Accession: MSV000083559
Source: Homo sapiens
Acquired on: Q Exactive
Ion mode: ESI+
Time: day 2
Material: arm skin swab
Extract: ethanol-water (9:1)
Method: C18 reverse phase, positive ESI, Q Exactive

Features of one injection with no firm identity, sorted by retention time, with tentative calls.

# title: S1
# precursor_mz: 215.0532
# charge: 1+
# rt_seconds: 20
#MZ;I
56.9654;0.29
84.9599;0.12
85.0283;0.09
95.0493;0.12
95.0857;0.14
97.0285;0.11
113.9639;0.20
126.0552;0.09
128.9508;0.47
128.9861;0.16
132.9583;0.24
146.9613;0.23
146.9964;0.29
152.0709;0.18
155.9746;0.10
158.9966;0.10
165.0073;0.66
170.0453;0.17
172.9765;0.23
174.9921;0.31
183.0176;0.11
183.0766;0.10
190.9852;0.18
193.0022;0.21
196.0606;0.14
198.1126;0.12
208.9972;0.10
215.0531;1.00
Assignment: Small ions: 85.0283 C4H5O2+.

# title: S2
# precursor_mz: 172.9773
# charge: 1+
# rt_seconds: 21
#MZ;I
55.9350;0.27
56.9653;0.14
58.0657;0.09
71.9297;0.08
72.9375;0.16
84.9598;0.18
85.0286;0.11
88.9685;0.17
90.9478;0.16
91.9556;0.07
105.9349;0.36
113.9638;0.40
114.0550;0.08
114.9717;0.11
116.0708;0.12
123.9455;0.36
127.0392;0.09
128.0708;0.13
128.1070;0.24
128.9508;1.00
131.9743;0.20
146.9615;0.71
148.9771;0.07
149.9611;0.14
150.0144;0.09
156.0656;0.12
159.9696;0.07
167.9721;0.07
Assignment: Reads as inorganic or metal-containing ion.

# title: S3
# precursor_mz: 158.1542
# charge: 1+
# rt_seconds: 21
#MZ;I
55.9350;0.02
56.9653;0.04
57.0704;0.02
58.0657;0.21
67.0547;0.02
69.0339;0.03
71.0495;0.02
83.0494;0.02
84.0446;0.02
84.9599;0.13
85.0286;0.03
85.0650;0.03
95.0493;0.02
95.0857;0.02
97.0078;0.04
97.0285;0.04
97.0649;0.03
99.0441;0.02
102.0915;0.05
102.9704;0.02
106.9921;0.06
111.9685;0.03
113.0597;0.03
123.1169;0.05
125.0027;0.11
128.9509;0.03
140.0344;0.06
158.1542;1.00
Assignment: C9H20NO+; most likely C9H19NO as [M+H]+. No structure assigned.

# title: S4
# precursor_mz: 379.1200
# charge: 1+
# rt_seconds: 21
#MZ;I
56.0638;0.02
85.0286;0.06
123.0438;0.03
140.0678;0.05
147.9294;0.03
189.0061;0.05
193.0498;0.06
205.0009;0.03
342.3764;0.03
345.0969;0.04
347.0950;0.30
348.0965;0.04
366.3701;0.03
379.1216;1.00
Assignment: C13H24NaO11+; most likely C13H24O11 as [M+Na]+. No structure assigned. This scan alone may not settle the call.
Peak assignments: m/z 85.0286 C4H5O2+ | m/z 123.0438 C7H7O2+ | m/z 193.0498 C10H9O4+ | m/z 347.0950 C12H20NaO10+ loss of CH4O | m/z 379.1216 precursor

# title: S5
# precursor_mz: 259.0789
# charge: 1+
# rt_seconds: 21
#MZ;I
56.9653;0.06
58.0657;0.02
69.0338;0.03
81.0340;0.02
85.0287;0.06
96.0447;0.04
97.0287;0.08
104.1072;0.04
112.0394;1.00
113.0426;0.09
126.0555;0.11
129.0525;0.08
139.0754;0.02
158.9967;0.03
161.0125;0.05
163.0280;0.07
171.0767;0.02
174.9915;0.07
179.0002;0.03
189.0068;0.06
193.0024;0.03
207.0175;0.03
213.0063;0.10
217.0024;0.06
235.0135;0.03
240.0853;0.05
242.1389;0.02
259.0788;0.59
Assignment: Best ion formula, uncertain: C9H16NaO7+. Another ion of the same compound would help confirm this. Some main peaks are unassigned, so the spectrum may be mixed.

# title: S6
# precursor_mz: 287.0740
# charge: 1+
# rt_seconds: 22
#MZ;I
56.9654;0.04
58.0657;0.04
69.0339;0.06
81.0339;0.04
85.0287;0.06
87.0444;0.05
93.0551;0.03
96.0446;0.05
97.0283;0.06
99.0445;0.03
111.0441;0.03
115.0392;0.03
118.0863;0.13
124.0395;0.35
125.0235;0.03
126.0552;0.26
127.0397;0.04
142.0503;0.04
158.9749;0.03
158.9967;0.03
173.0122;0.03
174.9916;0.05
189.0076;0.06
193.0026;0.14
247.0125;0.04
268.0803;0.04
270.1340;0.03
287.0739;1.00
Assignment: Small ions: 142.0503 C6H8NO3+, 127.0397 C6H7O3+, 115.0392 C5H7O3+, 99.0445 C5H7O2+, 93.0551 C3H9O3+, 87.0444 C4H7O2+, 85.0287 C4H5O2+, 81.0339 C5H5O+, 69.0339 C4H5O+, 58.0657 C3H8N+.

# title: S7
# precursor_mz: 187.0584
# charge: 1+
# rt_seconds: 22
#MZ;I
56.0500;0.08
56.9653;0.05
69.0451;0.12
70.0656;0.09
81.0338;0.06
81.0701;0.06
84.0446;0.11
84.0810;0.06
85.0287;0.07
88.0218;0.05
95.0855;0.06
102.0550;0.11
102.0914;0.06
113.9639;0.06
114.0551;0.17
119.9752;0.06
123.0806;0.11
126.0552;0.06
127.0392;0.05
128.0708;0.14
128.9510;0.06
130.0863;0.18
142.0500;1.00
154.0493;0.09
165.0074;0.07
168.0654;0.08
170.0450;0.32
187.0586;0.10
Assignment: Best ion formula, uncertain: C6H12NaO5+. The call may need more than this one scan. Some main peaks are unassigned, so the spectrum may be mixed.

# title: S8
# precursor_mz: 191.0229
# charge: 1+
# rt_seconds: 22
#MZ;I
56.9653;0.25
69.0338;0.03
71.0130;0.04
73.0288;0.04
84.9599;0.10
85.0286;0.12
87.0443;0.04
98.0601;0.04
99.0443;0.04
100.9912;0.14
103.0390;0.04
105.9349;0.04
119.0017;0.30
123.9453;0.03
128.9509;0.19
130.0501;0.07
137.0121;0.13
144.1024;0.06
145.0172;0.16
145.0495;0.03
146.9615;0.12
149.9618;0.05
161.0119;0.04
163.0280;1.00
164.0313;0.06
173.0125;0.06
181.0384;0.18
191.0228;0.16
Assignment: Probably not a sample metabolite as such: calcium adduct ion, CaC5H11O5+.
